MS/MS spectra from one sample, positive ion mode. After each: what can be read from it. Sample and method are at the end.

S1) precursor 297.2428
67.0551 : 17.0 C5H7+, 69.0707 : 20.9 C5H9+, 81.0706 : 27.5 C6H9+, 93.0707 : 17.7 C7H9+, 95.0863 : 25.0 C7H11+, 105.0341 : 79.7 C7H5O+, 117.0705 : 49.7 C9H9+, 238.1233 : 100.0, 279.2324 : 56.3 C18H31O2+ (H2O lost), 297.2415 : 17.7 C18H33O3+ precursor.
-> The ion is C18H33O3+. Confidence 1.00. Eluted at 1092 s.

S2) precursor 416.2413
74.0609 : 11.2 C3H8NO+, 81.0706 : 2.6 C6H9+, 88.0764 : 10.3 C4H10NO+, 102.0556 : 7.6 C4H8NO2+, 120.0661 : 17.4 C4H10NO3+, 167.0706 : 2.6 C9H11O3+, 300.1593 : 5.8 C16H23NNaO3+, 380.2808 : 7.2, 398.2310 : 6.8 C22H33NNaO4+ (H2O lost), 416.2426 : 100.0 C22H35NNaO5+ precursor.
-> Ion C22H35NNaO5+, likely [M+Na]+ of C22H35NO5; structure open. Another ion of the same compound would help confirm this. Confidence 0.82. Eluted at 1080 s.

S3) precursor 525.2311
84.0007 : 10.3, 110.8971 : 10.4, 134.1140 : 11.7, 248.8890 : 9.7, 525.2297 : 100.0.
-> The ion is C24H38NaO11+. Another ion of the same compound would help confirm this. Eluted at 931 s.

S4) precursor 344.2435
81.0705 : 34.8 C6H9+, 89.0605 : 100.0, 93.0706 : 26.6 C7H9+, 95.0860 : 33.1 C7H11+, 97.0653 : 34.5 C6H9O+, 111.0808 : 24.4 C7H11O+, 133.0862 : 39.8, 241.2348 : 21.3, 291.1957 : 35.6, 327.2015 : 66.3.
-> Ion C18H34NO5+, likely [M+NH4]+ of C18H30O5; structure open. Confidence 0.75. Eluted at 1206 s.

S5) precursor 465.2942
151.0487 : 7.3 C5H8N2NaO2+, 152.0326 : 6.6 C5H7NNaO3+, 169.0592 : 9.0 C5H10N2NaO3+, 193.0867 : 6.7 C11H13O3+, 241.2163 : 19.5, 287.2220 : 16.6, 318.2422 : 12.4 C18H33NNaO2+, 337.2378 : 9.6, 448.2630 : 2.6, 465.2966 : 100.0 C23H42N2NaO6+ precursor.
-> Ion C23H42N2NaO6+, likely [M+Na]+ of C23H42N2O6; structure open. Confidence 0.96. Eluted at 1040 s.

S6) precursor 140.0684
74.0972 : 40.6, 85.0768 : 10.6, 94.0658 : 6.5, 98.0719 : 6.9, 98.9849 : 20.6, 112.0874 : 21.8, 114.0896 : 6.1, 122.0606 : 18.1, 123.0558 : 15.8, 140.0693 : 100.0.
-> Small ions: 98.0719 C4H8N3+. Eluted at 1182 s.

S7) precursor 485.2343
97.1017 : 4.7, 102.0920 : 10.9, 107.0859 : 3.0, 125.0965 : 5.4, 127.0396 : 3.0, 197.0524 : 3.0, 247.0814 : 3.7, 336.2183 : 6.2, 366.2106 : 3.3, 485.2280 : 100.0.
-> Small ions: 127.0396 C6H7O3+, 125.0965 C8H13O+, 107.0859 C8H11+, 102.0920 C5H12NO+, 97.1017 C7H13+. Eluted at 967 s.

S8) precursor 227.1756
55.0550 : 8.4 C4H7+, 83.0862 : 11.2 C6H11+, 88.0765 : 15.3 C4H10NO+, 95.0860 : 8.0 C7H11+, 96.0449 : 9.2 C5H6NO+, 96.0813 : 14.9 C6H10N+, 100.1127 : 100.0 C6H14N+, 101.1159 : 6.7, 209.1656 : 25.9 C12H21N2O+ (H2O lost), 227.1761 : 81.0 C12H23N2O2+ precursor.
-> The ion is C12H23N2O2+. This scan alone may not settle the call. Confidence 0.94. Eluted at 1019 s.

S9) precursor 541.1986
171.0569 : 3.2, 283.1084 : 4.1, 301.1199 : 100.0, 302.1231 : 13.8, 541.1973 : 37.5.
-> Formula candidates: C26H34N2NaO7S+ (100% of fragment height). Eluted at 923 s.

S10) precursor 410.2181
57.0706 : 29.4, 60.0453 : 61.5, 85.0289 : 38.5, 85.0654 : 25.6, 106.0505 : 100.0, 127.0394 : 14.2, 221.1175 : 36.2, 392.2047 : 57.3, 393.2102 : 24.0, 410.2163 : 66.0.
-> Small ions: 127.0394 C6H7O3+, 106.0505 C3H8NO3+, 85.0654 C5H9O+, 85.0289 C4H5O2+. Eluted at 1067 s.

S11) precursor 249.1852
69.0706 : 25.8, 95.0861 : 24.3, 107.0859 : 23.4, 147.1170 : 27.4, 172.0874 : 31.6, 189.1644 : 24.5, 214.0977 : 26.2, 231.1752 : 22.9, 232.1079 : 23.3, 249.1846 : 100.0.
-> Precursor loses H2O to 231.1752, C2H4O2 to 189.1644. Small ions: 107.0859 C8H11+, 95.0861 C7H11+, 69.0706 C5H9+. Eluted at 1040 s.

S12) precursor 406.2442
109.1018 : 30.0 C8H13+, 136.8659 : 23.3, 173.1177 : 28.2 C9H17O3+, 189.1129 : 100.0 C9H17O4+, 371.2121 : 33.7.
-> Ion C19H36NO8+, likely [M+NH4]+ of C19H32O8; structure open. This scan alone may not settle the call. Confidence 0.91. Eluted at 1049 s.
Chance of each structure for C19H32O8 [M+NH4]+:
  18% 9-(8-carboxyoctanoyloxymethoxy)-9-oxononanoic acid, O=C(O)CCCCCCCC(=O)OCOC(=O)CCCCCCCC(=O)O
  3% O=C(O)CCCCCCCC(=O)OC(CCCCCCCC(=O)O)C(=O)O (in silico)
  79% other

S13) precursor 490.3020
67.0551 : 44.4 C5H7+, 79.0548 : 33.8 C6H7+, 81.0705 : 29.7 C6H9+, 93.0704 : 37.1 C7H9+, 95.0860 : 29.6 C7H11+, 107.0859 : 38.3 C8H11+, 109.1016 : 64.8 C8H13+, 121.1014 : 34.5 C9H13+, 173.1179 : 98.6 C9H17O3+, 275.2009 : 100.0.
-> Tentative composition C24H44NO9+. Confidence 0.64. Eluted at 1000 s.

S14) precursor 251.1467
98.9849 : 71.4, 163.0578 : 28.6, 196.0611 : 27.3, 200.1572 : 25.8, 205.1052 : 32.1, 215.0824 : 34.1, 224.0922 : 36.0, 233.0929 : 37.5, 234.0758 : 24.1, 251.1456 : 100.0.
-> Precursor loses C2H6O to 205.1052. Eluted at 1220 s.

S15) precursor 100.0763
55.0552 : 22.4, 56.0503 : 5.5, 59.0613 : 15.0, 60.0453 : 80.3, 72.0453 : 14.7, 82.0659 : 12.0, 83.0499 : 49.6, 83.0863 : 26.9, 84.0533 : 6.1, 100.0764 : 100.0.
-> Precursor loses NH3 to 83.0499, H2O to 82.0659, C2H4 to 72.0453, CH3NO to 55.0552. Small ions: 83.0499 C5H7O+, 82.0659 C5H8N+. Eluted at 1197 s.

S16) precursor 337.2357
62.0608 : 4.5, 93.0704 : 4.3 C7H9+, 101.0602 : 4.5 C5H9O2+, 109.1024 : 3.0 C8H13+, 141.1388 : 2.2, 147.1166 : 2.4 C11H15+, 210.2129 : 2.5, 319.2254 : 4.4 C18H32NaO3+ (H2O lost), 320.2578 : 3.7, 337.2353 : 100.0 C18H34NaO4+ precursor.
-> Tentative composition C18H34NaO4+. Another ion of the same compound would help confirm this. Confidence 0.56. Eluted at 1136 s.

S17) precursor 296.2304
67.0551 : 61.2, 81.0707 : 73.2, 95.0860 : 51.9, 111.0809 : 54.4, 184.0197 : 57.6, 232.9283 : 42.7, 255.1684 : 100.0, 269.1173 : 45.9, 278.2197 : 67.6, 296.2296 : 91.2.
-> Tentative composition C18H31O3+. The selected precursor is its M+1 isotope peak. Confidence 0.82. Eluted at 1041 s.

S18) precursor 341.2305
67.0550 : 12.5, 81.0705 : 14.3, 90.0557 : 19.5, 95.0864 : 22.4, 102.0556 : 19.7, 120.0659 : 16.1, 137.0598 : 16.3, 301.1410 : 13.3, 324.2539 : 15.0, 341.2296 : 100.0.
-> Small ions: 120.0659 C4H10NO3+, 102.0556 C4H8NO2+, 95.0864 C7H11+, 90.0557 C3H8NO2+, 81.0705 C6H9+, 67.0550 C5H7+. Eluted at 910 s.

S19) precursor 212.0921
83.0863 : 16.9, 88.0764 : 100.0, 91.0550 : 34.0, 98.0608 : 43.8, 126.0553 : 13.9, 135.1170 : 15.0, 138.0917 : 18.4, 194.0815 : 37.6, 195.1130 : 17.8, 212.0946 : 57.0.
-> Formula candidates: C10H14NO4+ (60% of fragment height). If right, neutral C10H13NO4, [M+H]+. Assuming C10H14NO4+: main product ions: 194.0815 C10H12NO3+, 138.0917 C8H12NO+, 126.0553 C6H8NO2+, 98.0608 C5H8NO+, 91.0550 C7H7+, 88.0764 C4H10NO+, 83.0863 C6H11+. Precursor loses H2O to 194.0815, C2H2O3 to 138.0917. Eluted at 1124 s.

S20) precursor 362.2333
90.0558 : 80.3 C3H8NO2+, 90.9774 : 15.9, 91.0547 : 16.8 C7H7+, 97.0653 : 15.9 C6H9O+, 99.0451 : 23.8 C5H7O2+, 105.0706 : 15.7 C8H9+, 164.9210 : 14.3, 273.1852 : 67.8, 300.2899 : 36.9, 362.2334 : 100.0 C21H32NO4+ precursor.
-> Ion C21H32NO4+, likely [M+H]+ of C21H31NO4; structure open. Likely class: Carboxylic acids and derivatives. Confidence 0.72. Eluted at 1238 s.

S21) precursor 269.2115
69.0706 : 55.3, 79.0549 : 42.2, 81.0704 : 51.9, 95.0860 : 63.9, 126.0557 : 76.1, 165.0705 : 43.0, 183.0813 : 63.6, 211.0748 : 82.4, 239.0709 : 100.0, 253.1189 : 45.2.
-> Tentative composition C16H29O3+. Much of the strong signal is not assigned to this ion. Eluted at 966 s.

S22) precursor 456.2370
56.0838 : 3.7, 81.0705 : 4.8 C6H9+, 102.0554 : 5.3 C4H8NO2+, 105.0703 : 4.8 C8H9+, 107.0859 : 6.3 C8H11+, 126.0915 : 6.2 C7H12NO+, 129.8308 : 4.2, 131.0705 : 5.2 C6H11O3+, 139.0145 : 3.7, 456.2362 : 100.0 C21H39KNO7+ precursor.
-> Tentative composition C21H39KNO7+. Another ion of the same compound would help confirm this. Confidence 0.68. Eluted at 957 s.

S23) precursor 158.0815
72.0452 : 58.1 C3H6NO+ (C4H6O2 lost), 90.9773 : 51.0, 96.0451 : 21.8 C5H6NO+ (C2H6O2 lost), 98.0608 : 41.0 C5H8NO+ (C2H4O2 lost), 100.0764 : 24.9 C5H10NO+ (C2H2O2 lost), 102.0920 : 42.0 C5H12NO+ (C2O2 lost), 112.0762 : 45.2 C6H10NO+ (CH2O2 lost), 131.0861 : 23.4, 140.0709 : 25.4 C7H10NO2+ (H2O lost), 158.0816 : 100.0 C7H12NO3+ precursor.
-> Ion C7H12NO3+, likely [M+H]+ of C7H11NO3; structure open. Confidence 0.72. Eluted at 1233 s.

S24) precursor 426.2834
90.0555 : 2.5 C3H8NO2+, 107.0495 : 4.0 C7H7O+, 131.0713 : 3.1 C6H11O3+, 139.0394 : 2.6 C7H7O3+, 142.0480 : 5.4 C4H9NNaO3+, 243.1020 : 3.4, 307.2261 : 2.7 C17H32NaO3+, 364.2838 : 17.3 C20H39NNaO3+ (CH2O3 lost), 408.2716 : 9.2, 426.2849 : 100.0 C21H41NNaO6+ precursor.
-> Tentative composition C21H41NNaO6+. This scan alone may not settle the call. Confidence 0.75. Eluted at 1035 s.

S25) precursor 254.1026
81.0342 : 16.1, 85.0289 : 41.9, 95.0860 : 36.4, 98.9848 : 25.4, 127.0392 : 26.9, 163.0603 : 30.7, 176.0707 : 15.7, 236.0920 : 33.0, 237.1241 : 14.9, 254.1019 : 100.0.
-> Formula candidates: C12H16NO5+ (55% of fragment height). If right, neutral C12H15NO5, [M+H]+. Assuming C12H16NO5+: fragments: 236.0920 C12H14NO4+, 176.0707 C10H10NO2+, 163.0603 C6H11O5+, 127.0392 C6H7O3+, 95.0860 C7H11+, 85.0289 C4H5O2+, 81.0342 C5H5O+. Precursor loses H2O to 236.0920. Eluted at 1133 s.

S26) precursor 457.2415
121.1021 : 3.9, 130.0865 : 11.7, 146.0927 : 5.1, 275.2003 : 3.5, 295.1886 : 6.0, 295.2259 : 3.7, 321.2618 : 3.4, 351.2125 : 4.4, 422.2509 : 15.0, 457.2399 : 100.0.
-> Precursor loses C6H10O5 to 295.1886. Small ions: 146.0927 C5H12N3O2+, 130.0865 C6H12NO2+, 121.1021 C9H13+. Eluted at 910 s.

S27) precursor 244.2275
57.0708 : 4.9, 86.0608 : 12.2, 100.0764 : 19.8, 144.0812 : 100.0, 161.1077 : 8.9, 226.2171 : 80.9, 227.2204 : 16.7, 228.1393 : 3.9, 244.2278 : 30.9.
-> Ion C14H30NO2+, likely [M+H]+ of C14H29NO2; structure open. Eluted at 989 s.

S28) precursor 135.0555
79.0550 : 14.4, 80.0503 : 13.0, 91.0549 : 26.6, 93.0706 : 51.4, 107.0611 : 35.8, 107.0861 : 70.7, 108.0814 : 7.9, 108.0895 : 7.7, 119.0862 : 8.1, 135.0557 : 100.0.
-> Ion C7H7N2O+, likely [M+H]+ of C7H6N2O; structure open. Eluted at 950 s.

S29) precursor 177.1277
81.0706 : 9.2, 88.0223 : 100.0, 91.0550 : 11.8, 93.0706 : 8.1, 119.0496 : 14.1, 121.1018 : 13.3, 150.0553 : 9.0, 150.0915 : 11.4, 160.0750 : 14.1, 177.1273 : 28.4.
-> Tentative composition C12H17O+. Much of the strong signal is not assigned to this ion. Eluted at 1052 s.

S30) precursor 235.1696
67.0551 : 32.6 C5H7+, 79.0550 : 32.8 C6H7+, 81.0706 : 45.8 C6H9+, 93.0706 : 59.8 C7H9+, 95.0863 : 43.0 C7H11+, 107.0862 : 40.8 C8H11+, 121.1017 : 30.6 C9H13+, 194.0818 : 65.3, 218.0816 : 33.8, 235.1696 : 100.0 C15H23O2+ precursor.
-> The ion is C15H23O2+. Confidence 1.00. Eluted at 1001 s.

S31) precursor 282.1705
60.0453 : 27.3 C2H6NO+, 67.0550 : 11.8 C5H7+, 81.0707 : 13.9 C6H9+, 89.0604 : 54.3, 95.0863 : 12.4 C7H11+, 114.9619 : 59.7, 133.0862 : 25.9, 171.0246 : 14.4, 236.1653 : 22.1 C14H22NO2+ (CH2O2 lost), 282.1710 : 100.0 C15H24NO4+ precursor.
-> The ion is C15H24NO4+. Confidence 0.99. Eluted at 1115 s.

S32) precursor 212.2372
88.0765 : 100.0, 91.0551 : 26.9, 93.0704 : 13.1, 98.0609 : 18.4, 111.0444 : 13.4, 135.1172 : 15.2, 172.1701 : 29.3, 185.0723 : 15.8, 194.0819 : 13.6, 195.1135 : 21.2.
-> Tentative composition C14H30N+. The call may need more than this one scan. Much of the strong signal is not assigned to this ion. Eluted at 1163 s.

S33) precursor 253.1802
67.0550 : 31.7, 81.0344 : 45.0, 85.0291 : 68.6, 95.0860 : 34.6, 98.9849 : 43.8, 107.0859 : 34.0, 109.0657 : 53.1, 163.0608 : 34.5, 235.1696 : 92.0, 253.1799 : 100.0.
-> Formula candidates: C15H25O3+ (45% of fragment height). If right, neutral C15H24O3, [M+H]+. Assuming C15H25O3+: fragment formulas: 235.1696 C15H23O2+, 109.0657 C7H9O+, 107.0859 C8H11+, 95.0860 C7H11+, 85.0291 C4H5O2+, 81.0344 C5H5O+, 67.0550 C5H7+. Precursor loses H2O to 235.1696. Eluted at 1086 s.

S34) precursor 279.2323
67.0551 : 47.5 C5H7+, 81.0706 : 66.9 C6H9+, 93.0705 : 19.1 C7H9+, 95.0862 : 67.1 C7H11+, 107.0862 : 17.7 C8H11+, 109.1019 : 37.6 C8H13+, 121.1016 : 19.0 C9H13+, 123.1173 : 17.6 C9H15+, 149.0238 : 80.5, 279.2322 : 100.0 C18H31O2+ precursor.
-> The ion is C18H31O2+. Likely class: Fatty Acyls. Confidence 1.00. Eluted at 943 s.

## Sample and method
Source: Cyrtopodium glutiniferum
MS platform: Q Exactive Plus
Preparation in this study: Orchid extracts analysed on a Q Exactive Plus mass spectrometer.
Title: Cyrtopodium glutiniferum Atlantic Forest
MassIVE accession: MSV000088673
